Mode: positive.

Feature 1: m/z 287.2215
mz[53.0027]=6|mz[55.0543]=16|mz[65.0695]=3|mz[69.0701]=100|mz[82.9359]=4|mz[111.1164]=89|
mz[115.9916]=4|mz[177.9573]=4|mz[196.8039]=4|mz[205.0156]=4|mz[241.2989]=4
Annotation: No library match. No formula scored well. Low-mass fragments fit 69.0701 C5H9+, 55.0543 C4H7+. Retention time: 1050 s.

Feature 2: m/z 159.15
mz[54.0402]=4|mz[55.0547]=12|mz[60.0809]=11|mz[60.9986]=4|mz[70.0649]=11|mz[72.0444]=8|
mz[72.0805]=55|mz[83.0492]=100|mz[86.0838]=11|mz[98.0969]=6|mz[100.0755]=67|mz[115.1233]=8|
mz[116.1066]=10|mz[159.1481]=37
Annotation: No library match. No formula scored well. Low-mass fragments fit 116.1066 C6H14NO+, 115.1233 C6H15N2+, 100.0755 C5H10NO+, 72.0805 C4H10N+, 72.0444 C3H6NO+, 70.0649 C4H8N+, 60.0809 C3H10N+, 55.0547 C4H7+. Retention time: 1055 s.

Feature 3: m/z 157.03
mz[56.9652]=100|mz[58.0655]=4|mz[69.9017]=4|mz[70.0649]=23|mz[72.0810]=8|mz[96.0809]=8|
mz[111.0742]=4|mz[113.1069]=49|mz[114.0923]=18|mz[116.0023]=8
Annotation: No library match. No formula scored well. Retention time: 1051 s.

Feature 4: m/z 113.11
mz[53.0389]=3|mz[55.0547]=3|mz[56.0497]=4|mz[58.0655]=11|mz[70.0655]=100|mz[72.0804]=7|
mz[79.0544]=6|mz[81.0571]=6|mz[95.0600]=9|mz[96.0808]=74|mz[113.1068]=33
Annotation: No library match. No formula scored well. Retention time: 1053 s.

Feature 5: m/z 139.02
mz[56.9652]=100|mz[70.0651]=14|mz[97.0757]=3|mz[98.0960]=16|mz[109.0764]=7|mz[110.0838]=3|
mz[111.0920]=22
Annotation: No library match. No formula scored well. Retention time: 1056 s.

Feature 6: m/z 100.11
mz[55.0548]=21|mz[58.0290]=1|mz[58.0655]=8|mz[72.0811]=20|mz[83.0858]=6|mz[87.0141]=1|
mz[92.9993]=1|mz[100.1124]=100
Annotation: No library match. No formula scored well. Retention time: 1052 s.

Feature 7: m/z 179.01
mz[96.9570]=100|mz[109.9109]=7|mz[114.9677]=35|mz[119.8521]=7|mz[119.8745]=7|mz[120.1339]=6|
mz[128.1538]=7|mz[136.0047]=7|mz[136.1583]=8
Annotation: Likely inorganic or metal-containing ion. Retention time: 1051 s.

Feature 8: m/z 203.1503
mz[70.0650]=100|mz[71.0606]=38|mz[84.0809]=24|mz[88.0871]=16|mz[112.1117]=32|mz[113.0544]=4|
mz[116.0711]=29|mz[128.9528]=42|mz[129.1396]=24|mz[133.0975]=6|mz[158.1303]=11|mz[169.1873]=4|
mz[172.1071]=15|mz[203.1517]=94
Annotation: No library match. No formula scored well. Low-mass fragments fit 133.0975 C5H13N2O2+, 116.0711 C5H10NO2+, 112.1117 C7H14N+, 88.0871 C3H10N3+, 84.0809 C5H10N+, 71.0606 C3H7N2+, 70.0650 C4H8N+. Often a marker: 84.0809 (lysine or pipecolate immonium), 70.0650 (proline immonium); isomers are possible. Retention time: 1052 s.

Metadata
Species: Homo sapiens
Mass spectrometer: Q Exactive
Preparation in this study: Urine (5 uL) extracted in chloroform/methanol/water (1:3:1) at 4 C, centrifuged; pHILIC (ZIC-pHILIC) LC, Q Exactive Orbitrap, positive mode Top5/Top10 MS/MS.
Method: pHILIC, Q Exactive, positive mode MS/MS
Material: urine
Clinical group: resistant hypertension patients
Smoking: Smoker
Extract: chloroform/methanol/water (1:3:1)
Data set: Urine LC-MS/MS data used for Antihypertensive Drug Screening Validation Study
